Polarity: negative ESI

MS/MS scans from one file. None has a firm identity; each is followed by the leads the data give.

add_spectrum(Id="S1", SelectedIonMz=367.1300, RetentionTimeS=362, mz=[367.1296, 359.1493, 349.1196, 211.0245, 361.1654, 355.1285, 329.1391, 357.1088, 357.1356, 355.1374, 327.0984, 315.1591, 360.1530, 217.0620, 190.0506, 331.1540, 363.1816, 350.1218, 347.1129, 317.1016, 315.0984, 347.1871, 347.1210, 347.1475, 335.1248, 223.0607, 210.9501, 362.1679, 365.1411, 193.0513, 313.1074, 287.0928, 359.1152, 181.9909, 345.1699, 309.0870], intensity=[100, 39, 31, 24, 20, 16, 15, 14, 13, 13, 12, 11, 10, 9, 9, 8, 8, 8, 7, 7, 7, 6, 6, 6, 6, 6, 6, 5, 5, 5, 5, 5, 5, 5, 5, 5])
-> Precursor loses H2O to 349.1196, HCl to 331.1540. Formula: undetermined. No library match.

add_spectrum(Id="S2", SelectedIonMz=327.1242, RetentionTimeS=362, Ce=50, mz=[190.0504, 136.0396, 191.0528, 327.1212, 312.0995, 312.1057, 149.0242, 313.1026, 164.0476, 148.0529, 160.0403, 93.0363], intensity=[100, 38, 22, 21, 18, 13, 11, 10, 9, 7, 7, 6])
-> Composition C19H19O5-; not identified further. A better scan would help confirm this. Some main peaks are unassigned, so the spectrum may be mixed.

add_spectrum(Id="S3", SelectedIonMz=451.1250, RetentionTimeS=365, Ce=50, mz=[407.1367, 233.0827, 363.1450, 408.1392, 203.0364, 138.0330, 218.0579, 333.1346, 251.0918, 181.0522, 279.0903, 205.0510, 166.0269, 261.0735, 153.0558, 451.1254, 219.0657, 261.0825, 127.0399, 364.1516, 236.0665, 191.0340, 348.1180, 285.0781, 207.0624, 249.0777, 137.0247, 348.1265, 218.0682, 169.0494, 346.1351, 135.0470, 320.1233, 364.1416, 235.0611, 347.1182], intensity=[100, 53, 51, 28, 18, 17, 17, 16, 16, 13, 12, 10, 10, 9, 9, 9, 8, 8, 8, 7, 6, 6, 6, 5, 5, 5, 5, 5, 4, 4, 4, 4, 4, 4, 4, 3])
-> Low-mass fragments fit 153.0558 C8H9O3-, 127.0399 C6H7O3-. Formula: undetermined. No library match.

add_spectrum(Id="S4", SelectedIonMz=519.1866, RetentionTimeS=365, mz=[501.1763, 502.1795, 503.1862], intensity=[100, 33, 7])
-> Best ion formula, uncertain: C26H31O11-.
Peak assignments: 501.1763: C26H29O10- loss of H2O
Chance of each structure for C26H32O11 [M-H]-: 14% COC1C=C(C2CC3OC34C(C)(O)C3C(CC24C)OC2(O)C=CC4(C)OC(=O)C(O)C4(O)C32C)C(=O)O1 | 86% something else

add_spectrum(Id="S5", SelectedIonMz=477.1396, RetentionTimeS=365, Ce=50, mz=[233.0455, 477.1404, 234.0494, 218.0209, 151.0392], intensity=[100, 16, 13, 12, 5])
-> Best ion formula, uncertain: C23H25O11-.
Peak assignments: 477.1404: precursor | 233.0455: C12H9O5- | 151.0392: C8H7O3-

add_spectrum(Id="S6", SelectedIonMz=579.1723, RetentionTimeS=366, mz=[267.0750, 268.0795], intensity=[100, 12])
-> Composition C28H27N4O10-; not identified further. A better scan would help confirm this.
Peak assignments: 267.0750: C12H13NO6-•
Chance of each structure for C14H14N2O5 [2M-H]-: 30% Malonyltryptophan, O=C(O)CC(=O)NC(Cc1c[nH]c2ccccc12)C(=O)O | 70% something else

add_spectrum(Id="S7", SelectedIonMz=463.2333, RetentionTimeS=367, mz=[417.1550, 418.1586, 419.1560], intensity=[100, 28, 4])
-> Best ion formula, uncertain: C25H35O8-. Some main peaks are unassigned, so the spectrum may be mixed.

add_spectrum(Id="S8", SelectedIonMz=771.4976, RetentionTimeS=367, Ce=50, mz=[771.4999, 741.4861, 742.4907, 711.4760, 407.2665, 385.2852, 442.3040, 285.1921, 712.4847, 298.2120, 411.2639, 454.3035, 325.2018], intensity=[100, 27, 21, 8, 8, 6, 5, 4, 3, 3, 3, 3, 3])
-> Precursor loses CH2O to 741.4861, C2H4O2 to 711.4760. Formula: undetermined. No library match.

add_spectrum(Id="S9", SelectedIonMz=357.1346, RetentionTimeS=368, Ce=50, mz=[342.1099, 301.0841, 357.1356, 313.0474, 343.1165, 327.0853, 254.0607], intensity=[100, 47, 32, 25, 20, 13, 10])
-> Tentatively COc1ccc(C2OCC3C(c4ccc(OC)c(O)c4)OCC23)cc1O (C20H22O6, [M-H]-).

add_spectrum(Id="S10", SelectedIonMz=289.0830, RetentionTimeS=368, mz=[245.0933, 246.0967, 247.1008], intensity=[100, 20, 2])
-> Likely formula C14H14N2O5 ([M-H]-, ion C14H13N2O5-).
Peak assignments: 245.0933: C13H13N2O3- loss of CO2

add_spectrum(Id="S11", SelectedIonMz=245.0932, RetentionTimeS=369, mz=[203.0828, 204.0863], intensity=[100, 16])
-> Tentatively N-Acetyltryptophan, CC(=O)NC(Cc1c[nH]c2ccccc12)C(=O)O (C13H14N2O3, [M-H]-). A better scan would help confirm this.
Peak assignments: 203.0828: C11H11N2O2- loss of C2H2O
Chance of each structure for C13H14N2O3 [M-H]-: 67% N-Acetyltryptophan, CC(=O)NC(Cc1c[nH]c2ccccc12)C(=O)O | 33% something else

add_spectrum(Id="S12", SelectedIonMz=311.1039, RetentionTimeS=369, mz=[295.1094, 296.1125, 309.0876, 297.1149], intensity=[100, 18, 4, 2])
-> Best ion formula, uncertain: C17H15N2O4-. A better scan would help confirm this.

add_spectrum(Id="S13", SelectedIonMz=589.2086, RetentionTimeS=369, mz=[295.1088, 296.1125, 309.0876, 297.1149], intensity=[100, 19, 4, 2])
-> Formula: undetermined. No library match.

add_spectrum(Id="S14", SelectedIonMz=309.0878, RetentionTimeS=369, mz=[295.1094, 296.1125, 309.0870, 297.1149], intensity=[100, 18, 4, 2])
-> Best ion formula, uncertain: C17H13N2O4-. A better scan would help confirm this. Some main peaks are unassigned, so the spectrum may be mixed.

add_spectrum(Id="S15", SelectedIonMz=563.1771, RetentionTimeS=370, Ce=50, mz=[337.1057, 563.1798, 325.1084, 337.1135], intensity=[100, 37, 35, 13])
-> Composition C27H31O13-; not identified further.

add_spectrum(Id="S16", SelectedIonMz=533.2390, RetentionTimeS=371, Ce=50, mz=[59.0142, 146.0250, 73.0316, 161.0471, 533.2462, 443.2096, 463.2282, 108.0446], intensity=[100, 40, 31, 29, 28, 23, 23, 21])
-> Best ion formula, uncertain: C28H37O10-.
